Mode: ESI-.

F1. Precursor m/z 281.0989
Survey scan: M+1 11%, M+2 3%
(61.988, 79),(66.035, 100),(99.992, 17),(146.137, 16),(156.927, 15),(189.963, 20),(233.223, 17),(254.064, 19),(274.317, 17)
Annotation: Tentative formulas, best first: C9H17N2O8- 0.56. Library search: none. RT 1.8 min. Collision energy 53.

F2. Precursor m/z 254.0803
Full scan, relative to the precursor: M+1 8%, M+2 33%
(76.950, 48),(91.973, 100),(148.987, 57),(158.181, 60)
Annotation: Ion formula C9H17ClNO5-; adduct and structure open. This scan alone may not settle the call. RT 1.8 min. Collision energy 53.

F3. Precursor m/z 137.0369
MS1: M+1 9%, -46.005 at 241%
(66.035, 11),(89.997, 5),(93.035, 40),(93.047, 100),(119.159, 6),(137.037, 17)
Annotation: Tentative composition C6H5N2O2-. RT 1.8 min. Collision energy 53.
Peak assignments: 66.035 C4H4N- loss of C2HNO2 | 93.047 C5H5N2- loss of CO2 | 137.037 C6H5N2O2- precursor

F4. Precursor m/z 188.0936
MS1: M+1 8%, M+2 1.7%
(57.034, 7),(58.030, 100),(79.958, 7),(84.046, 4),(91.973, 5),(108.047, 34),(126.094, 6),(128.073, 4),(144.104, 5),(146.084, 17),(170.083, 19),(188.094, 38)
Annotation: Likely formula C8H15NO4 ([M-H]-, ion C8H14NO4-). Class: Carboxylic acids and derivatives. RT 1.8 min. Collision energy 53.
Peak assignments: 57.034 C3H5O- | 58.030 C2H4NO- | 108.047 C6H6NO- loss of C2H8O3 | 126.094 C7H12NO- loss of CH2O3 | 128.073 C6H10NO2- loss of C2H4O2 | 144.104 C7H14NO2- loss of CO2 | 146.084 C6H12NO3- loss of C2H2O | 170.083 C8H12NO3- loss of H2O | 188.094 C8H14NO4- precursor

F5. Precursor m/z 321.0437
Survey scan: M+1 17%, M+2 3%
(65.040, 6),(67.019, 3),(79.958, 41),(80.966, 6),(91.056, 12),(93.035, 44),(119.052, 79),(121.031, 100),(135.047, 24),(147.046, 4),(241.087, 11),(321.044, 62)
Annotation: [M-H]- of C15H14O6S; a weak lead is O=S(=O)(O)Oc1ccc(C2COc3cc(O)ccc3C2)cc1 or something close to it. RT 1.8 min. Collision energy 53.
Candidates for C15H14O6S [M-H]-, with the chance of each: O=S(=O)(O)Oc1ccc(C2COc3cc(O)ccc3C2)cc1, p=29% | O=S(=O)(O)Oc1ccc(C2CCc3ccc(O)cc3O2)cc1 (in silico), p=3% | not listed, p=68%
Peak assignments: 65.040 C5H5- | 80.966 HO3S- | 91.056 C7H7- | 93.035 C6H5O- | 119.052 C8H7O- | 121.031 C7H5O2- | 135.047 C8H7O2- | 147.046 C9H7O2- | 241.087 C15H13O3- loss of SO3 | 321.044 C15H13O6S- precursor

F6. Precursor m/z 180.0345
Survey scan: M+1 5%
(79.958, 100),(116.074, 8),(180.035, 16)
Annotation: Likely inorganic or metal-containing ion. RT 1.9 min. Collision energy 53.

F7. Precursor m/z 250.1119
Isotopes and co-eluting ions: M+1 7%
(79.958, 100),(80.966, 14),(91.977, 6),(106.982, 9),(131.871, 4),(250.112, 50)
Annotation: Likely calcium adduct ion: CaC12H20NO2-. RT 1.9 min. Collision energy 53.

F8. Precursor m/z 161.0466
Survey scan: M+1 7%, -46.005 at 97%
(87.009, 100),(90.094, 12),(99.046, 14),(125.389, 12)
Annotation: Tentative composition C7H5N4O-. Some main peaks are unassigned, so the spectrum may be mixed. RT 1.9 min. Collision energy 53.

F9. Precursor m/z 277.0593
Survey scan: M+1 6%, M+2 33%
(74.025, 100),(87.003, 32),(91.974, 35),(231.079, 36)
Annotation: Tentative composition C7H17O9S-. This scan alone may not settle the call. Some main peaks are unassigned, so the spectrum may be mixed. RT 1.9 min. Collision energy 53.

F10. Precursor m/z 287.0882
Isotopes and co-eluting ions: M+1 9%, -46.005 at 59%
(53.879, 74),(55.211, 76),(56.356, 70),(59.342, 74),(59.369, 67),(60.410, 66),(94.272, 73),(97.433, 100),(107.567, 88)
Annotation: Tentative composition C11H15N2O7-. This scan alone may not settle the call. Some main peaks are unassigned, so the spectrum may be mixed. RT 1.9 min. Collision energy 53.

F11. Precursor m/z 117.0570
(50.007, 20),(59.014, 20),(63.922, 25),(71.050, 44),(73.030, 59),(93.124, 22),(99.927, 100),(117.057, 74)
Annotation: No formula scored well. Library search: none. The spectrum may be mixed. RT 1.9 min. Collision energy 53.

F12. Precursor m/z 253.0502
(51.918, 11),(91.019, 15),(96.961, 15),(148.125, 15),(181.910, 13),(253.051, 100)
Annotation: Likely formula C15H10O4 ([M-H]-, ion C15H9O4-). RT 2.0 min. Collision energy 53.

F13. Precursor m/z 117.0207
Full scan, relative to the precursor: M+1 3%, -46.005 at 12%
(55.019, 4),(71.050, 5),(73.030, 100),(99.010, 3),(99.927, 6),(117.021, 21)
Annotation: No formula scored well. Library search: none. RT 2.0 min. Collision energy 53.

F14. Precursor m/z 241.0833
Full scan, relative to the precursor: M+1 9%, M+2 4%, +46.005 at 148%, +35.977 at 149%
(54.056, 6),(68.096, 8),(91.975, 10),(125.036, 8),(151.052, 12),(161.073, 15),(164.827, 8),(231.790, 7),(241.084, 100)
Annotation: Tentative composition C10H13N2O5-. This ion alone may not settle the call. RT 2.0 min. Collision energy 53.
Peak assignments: 125.036 C5H5N2O2- | 151.052 C7H7N2O2- loss of C3H6O3 | 161.073 C9H9N2O- loss of CH4O4 | 241.084 C10H13N2O5- precursor

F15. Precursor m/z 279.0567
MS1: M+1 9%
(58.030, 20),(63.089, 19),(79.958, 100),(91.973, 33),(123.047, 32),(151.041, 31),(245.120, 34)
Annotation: Tentative composition C7H17O9S-. The selected precursor is its M+2 isotope peak. RT 2.0 min. Collision energy 53.

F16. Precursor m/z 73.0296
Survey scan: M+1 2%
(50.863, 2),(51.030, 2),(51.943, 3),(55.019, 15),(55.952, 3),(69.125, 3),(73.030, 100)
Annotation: Likely formula C3H6O2 ([M-H]-, ion C3H5O2-). RT 2.0 min. Collision energy 53.
Candidates for C3H6O2 [M-H]-, with the chance of each: propionate, CCC(=O)O, p=41% | Hydroxyacetone, CC(=O)CO, p=7% | Lactaldehyde, CC(O)C=O, p=6% | not listed, p=46%
Peak assignments: 55.019 C3H3O- loss of H2O | 73.030 C3H5O2- precursor

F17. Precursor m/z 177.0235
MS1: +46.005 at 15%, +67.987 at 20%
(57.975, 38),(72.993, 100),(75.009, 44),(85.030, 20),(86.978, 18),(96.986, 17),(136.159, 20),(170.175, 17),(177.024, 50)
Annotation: Tentative composition C7H5N4S-. This scan alone may not settle the call. Some main peaks are unassigned, so the spectrum may be mixed. RT 2.0 min. Collision energy 53.

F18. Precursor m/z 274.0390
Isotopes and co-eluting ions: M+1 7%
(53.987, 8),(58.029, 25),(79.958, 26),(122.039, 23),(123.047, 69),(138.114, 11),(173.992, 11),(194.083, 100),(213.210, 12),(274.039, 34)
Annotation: Precursor loses SO3 to 194.083. No formula scored well. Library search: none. RT 2.0 min. Collision energy 53.

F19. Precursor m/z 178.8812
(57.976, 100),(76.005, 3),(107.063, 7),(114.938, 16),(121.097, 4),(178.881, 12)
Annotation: Likely inorganic or metal-containing ion. This scan alone may not settle the call. RT 2.1 min. Collision energy 53.

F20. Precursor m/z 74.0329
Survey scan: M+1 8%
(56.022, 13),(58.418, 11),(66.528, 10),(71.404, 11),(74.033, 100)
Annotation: Tentative composition C3H5O2-. The selected precursor is its M+1 isotope peak. RT 2.1 min. Collision energy 53.

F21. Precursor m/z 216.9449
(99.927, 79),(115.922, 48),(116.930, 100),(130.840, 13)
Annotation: Likely inorganic or metal-containing ion. RT 2.1 min. Collision energy 53.

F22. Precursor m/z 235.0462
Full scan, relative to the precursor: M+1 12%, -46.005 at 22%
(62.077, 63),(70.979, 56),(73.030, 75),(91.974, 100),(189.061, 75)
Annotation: Ion formula C8H11O8-; adduct and structure open. This scan alone may not settle the call. Some main peaks are unassigned, so the spectrum may be mixed. RT 2.1 min. Collision energy 53.

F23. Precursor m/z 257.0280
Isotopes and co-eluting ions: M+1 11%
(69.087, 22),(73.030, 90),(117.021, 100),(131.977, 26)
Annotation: Ion formula C8H10NaO8-; adduct and structure open. This ion alone may not settle the call. Some main peaks are unassigned, so the spectrum may be mixed. RT 2.1 min. Collision energy 53.

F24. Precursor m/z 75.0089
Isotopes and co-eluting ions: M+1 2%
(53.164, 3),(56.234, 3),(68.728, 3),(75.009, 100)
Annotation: Ion formula C2H3O3-; adduct and structure open. This scan alone may not settle the call. RT 2.1 min. Collision energy 53.

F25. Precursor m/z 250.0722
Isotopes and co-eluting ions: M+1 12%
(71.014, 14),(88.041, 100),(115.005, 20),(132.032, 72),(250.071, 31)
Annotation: [M-H]- of C12H13NO5, probably Phenylacetylaspartic acid, O=C(O)CC(NC(=O)Cc1ccccc1)C(=O)O. RT 2.1 min. Collision energy 53.
Candidates for C12H13NO5 [M-H]-, with the chance of each: Phenylacetylaspartic acid, O=C(O)CC(NC(=O)Cc1ccccc1)C(=O)O, p=85% | not listed, p=15%
Peak assignments: 71.014 C3H3O2- | 88.041 C3H6NO2- | 115.005 C4H3O4- from *C(CC(=O)O)C(=O)O | 132.032 C4H6NO4- from *NC(CC(=O)O)C(=O)O | 250.071 C12H12NO5- precursor

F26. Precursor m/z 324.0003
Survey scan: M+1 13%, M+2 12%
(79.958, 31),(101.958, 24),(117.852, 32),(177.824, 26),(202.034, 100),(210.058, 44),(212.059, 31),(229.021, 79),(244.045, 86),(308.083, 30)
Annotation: Tentative composition C13H10NO5S2-. RT 2.1 min. Collision energy 53.
Peak assignments: 202.034 C11H8NOS- | 229.021 C12H7NO2S-• | 244.045 C13H10NO2S- loss of SO3

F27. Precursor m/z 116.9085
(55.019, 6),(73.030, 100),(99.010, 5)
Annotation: No formula scored well. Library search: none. The spectrum may be mixed. RT 2.1 min. Collision energy 53.

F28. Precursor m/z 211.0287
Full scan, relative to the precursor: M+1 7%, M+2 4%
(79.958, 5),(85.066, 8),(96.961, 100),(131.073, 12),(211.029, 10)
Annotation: Likely inorganic or metal-containing ion. RT 2.2 min. Collision energy 53.

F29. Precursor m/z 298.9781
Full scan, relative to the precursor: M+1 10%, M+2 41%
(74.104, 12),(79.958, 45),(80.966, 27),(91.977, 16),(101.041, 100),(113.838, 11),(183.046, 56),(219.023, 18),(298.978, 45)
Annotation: Tentative composition C12H8ClO5S-. Class: Organic sulfuric acids and derivatives. RT 2.2 min. Collision energy 53.
Peak assignments: 80.966 HO3S- | 101.041 C8H5- | 183.046 C12H7O2- | 219.023 C12H8ClO2- loss of SO3 | 298.978 C12H8ClO5S- precursor

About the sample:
Sample origin: Rattus norvegicus
MS platform: Thermo Q Exactive Orbitrap
Preparation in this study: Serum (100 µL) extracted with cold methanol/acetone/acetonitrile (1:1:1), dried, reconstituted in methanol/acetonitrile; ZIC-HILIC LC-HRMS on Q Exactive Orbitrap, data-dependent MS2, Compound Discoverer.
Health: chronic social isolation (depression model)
Time: 3 weeks treatment
Material: serum
Treatment: vehicle (saline)
Run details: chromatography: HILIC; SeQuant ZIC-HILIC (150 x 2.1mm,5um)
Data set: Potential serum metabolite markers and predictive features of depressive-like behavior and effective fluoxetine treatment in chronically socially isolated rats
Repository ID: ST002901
